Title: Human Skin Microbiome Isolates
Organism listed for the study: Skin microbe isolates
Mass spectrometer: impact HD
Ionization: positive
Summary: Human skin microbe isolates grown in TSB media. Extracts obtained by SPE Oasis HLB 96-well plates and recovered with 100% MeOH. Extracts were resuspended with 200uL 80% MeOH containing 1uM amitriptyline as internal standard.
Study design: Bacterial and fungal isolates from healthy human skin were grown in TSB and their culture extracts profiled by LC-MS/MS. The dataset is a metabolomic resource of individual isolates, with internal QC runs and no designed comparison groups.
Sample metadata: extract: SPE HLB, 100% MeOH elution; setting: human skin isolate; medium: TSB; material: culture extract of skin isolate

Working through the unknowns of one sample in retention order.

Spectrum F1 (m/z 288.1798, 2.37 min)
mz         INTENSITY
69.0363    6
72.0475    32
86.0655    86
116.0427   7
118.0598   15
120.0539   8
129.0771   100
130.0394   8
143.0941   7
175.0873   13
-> Reads as magnesium adduct ion (MgC13H28O5+). (p = 0.64)

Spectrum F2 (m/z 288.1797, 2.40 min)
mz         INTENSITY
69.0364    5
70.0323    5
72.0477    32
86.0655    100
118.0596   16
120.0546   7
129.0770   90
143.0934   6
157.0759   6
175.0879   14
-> Reads as magnesium adduct ion (MgC13H28O5+). (p = 0.64)

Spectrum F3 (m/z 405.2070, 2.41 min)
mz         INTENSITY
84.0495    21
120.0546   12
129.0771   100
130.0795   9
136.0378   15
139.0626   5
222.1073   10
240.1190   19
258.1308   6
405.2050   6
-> Reads as magnesium adduct ion (MgC14H34N2O8Na+). (p = 0.58)

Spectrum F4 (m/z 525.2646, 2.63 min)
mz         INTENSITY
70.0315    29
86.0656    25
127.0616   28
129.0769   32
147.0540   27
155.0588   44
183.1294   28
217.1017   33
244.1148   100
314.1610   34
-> No confident formula. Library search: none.

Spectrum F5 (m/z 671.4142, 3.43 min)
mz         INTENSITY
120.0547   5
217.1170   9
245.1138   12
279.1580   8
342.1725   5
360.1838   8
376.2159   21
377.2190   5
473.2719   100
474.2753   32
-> Tentative composition C35H55N6O7+. This spectrum alone may not be enough to confirm it. (p = 0.60).
Annotated peaks: m/z 120.0547 C6H6N3+; m/z 376.2159 C24H28N2O2+•; m/z 473.2719 C20H37N6O7+

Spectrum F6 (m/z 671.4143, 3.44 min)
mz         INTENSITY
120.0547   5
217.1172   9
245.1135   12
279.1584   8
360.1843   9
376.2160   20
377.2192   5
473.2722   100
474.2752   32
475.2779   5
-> Tentative composition C35H55N6O7+. This spectrum alone may not be enough to confirm it. (p = 0.65).
Annotated peaks: m/z 120.0547 C6H6N3+; m/z 279.1584 C16H23O4+; m/z 473.2722 C20H37N6O7+

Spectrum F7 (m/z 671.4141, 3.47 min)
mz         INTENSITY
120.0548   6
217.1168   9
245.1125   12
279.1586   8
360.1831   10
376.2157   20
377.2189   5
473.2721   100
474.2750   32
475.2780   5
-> Tentative composition C35H55N6O7+. This spectrum alone may not be enough to confirm it. (p = 0.57).
Annotated peaks: m/z 120.0548 C6H6N3+; m/z 245.1125 C10H17N2O5+; m/z 279.1586 C16H23O4+; m/z 376.2157 C24H28N2O2+•; m/z 473.2721 C20H37N6O7+

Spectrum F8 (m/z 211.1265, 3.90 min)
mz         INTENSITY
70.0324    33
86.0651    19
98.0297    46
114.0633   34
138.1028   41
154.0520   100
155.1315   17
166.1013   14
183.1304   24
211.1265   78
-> Losses from the precursor: CO to 183.1304. No confident formula. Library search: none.

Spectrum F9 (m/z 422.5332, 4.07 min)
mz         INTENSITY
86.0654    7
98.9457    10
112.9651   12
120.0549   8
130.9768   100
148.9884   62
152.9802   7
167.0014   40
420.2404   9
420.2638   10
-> Reads as inorganic or metal-containing ion. (p = 0.80)

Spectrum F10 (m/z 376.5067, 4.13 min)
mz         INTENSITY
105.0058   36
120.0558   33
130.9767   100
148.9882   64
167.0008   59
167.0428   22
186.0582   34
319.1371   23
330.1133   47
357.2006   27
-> Reads as inorganic or metal-containing ion. This scan alone may not settle the call. (p = 0.73)

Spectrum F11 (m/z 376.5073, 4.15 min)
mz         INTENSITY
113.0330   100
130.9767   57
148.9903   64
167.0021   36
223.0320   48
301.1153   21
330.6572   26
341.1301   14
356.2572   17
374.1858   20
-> Reads as inorganic or metal-containing ion. This scan alone may not settle the call. (p = 0.78)

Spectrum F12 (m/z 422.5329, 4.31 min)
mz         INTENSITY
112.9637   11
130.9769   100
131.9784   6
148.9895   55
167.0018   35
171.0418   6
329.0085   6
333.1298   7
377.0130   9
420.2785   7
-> Reads as inorganic or metal-containing ion. (p = 0.80)

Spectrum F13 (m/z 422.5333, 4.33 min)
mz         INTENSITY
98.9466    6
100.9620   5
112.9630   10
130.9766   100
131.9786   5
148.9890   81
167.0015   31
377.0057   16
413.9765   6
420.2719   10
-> Reads as inorganic or metal-containing ion. (p = 0.80)

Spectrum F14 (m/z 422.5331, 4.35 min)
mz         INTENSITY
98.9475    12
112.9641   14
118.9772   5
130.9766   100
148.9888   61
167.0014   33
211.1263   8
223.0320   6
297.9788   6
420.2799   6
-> Reads as inorganic or metal-containing ion. (p = 0.80)

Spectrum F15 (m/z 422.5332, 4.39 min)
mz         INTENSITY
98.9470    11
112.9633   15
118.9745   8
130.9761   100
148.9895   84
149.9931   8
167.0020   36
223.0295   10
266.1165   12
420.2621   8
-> Reads as inorganic or metal-containing ion. (p = 0.80)

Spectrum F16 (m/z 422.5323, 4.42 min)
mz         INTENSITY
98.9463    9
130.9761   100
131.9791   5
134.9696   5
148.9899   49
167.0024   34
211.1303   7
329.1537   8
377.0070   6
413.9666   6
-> Reads as inorganic or metal-containing ion. (p = 0.80)

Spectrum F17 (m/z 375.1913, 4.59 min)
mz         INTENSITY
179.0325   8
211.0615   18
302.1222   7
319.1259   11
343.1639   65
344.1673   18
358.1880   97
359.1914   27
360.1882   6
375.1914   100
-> Tentative composition C20H27N2O5+. This ion alone may not settle the call.

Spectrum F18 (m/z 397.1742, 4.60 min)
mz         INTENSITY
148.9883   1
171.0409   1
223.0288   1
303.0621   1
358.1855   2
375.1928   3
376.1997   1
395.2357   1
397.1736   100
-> Tentative composition C20H26N2NaO5+. This scan alone may not settle the call.

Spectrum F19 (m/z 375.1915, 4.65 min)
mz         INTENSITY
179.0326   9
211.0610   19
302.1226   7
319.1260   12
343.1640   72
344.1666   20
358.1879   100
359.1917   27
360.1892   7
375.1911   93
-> Tentative composition C20H27N2O5+. This ion alone may not settle the call.

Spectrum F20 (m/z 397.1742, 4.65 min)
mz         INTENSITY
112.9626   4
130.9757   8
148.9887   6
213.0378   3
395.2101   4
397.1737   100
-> Tentative composition C20H26N2NaO5+. This scan alone may not settle the call.

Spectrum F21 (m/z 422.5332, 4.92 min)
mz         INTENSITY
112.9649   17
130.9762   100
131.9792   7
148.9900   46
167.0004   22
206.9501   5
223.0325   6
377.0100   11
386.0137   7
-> Reads as inorganic or metal-containing ion. (p = 0.80)

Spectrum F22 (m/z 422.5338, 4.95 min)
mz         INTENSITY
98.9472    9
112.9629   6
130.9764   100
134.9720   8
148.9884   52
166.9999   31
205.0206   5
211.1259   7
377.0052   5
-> Reads as inorganic or metal-containing ion. (p = 0.80)

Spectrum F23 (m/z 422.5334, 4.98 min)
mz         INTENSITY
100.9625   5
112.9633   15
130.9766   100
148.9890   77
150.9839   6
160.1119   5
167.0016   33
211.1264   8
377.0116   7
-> Reads as inorganic or metal-containing ion. (p = 0.80)

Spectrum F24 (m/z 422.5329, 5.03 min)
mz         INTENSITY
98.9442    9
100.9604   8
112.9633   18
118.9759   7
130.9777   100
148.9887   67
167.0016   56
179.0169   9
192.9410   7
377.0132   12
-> Reads as inorganic or metal-containing ion. (p = 0.80)

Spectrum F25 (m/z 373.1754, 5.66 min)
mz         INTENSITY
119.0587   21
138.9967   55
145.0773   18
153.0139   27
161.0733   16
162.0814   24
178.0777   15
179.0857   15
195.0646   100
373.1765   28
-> Tentative composition C20H25N2O5+. This ion alone may not settle the call.

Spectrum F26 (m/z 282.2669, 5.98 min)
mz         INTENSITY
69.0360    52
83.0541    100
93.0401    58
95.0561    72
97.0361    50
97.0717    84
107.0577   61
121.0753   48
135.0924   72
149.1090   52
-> No confident formula. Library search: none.

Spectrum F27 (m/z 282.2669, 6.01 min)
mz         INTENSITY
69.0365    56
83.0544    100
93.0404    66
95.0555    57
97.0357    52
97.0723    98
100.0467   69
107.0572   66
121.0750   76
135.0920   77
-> No confident formula. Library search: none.

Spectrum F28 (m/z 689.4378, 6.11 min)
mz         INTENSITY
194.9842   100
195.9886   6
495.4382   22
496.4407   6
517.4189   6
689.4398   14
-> Tentative composition C34H67NaO10P+.
Annotated peaks: m/z 495.4382 C29H60NaO4+; m/z 689.4398 precursor

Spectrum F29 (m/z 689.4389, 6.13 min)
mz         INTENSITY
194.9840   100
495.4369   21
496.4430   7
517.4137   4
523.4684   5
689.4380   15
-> Tentative composition C34H67NaO10P+.
Annotated peaks: m/z 495.4369 C29H60NaO4+; m/z 523.4684 C31H64NaO4+; m/z 689.4380 precursor

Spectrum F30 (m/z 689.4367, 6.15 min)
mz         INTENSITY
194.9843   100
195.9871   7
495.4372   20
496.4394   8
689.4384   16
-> Tentative composition C34H67NaO10P+.
Annotated peaks: m/z 495.4372 C29H60NaO4+; m/z 689.4384 precursor

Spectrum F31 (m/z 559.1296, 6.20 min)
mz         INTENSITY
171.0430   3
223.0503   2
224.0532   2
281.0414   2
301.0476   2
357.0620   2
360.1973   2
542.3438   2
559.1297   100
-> Tentative composition C26H25ClN6NaO3S+. This scan alone may not settle the call. (p = 0.69).
Possible structures for C26H25ClN6O3S [M+Na]+ (probability): 8% N#CCCN(C1CCCC1)S(=O)(=O)c1ccc(Nc2ncc3c(n2)-c2ccc(Cl)cc2NC(=O)C3)cc1; 3% [C-]#[N+]CCN(C1CCCC1)S(=O)(=O)c1ccc(Nc2ncc3c(n2)-c2ccc(Cl)cc2NC(=O)C3)cc1; 89% other
Annotated peaks: m/z 224.0532 C14H10NS+; m/z 357.0620 C17H11ClN6Na+; m/z 559.1297 precursor

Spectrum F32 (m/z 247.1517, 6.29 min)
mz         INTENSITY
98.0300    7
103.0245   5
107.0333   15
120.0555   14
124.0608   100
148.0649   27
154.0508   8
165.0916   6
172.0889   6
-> Low-mass fragments fit 107.0333 C3H7O4+. No confident formula. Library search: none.

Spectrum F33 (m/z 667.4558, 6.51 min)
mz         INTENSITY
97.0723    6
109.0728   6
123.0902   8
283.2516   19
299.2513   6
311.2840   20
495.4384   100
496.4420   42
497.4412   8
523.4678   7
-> Composition C34H68O10P+; not identified further.

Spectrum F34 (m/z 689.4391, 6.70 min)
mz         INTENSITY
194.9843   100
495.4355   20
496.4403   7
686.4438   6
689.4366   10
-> Tentative composition C34H67NaO10P+. (p = 0.64)
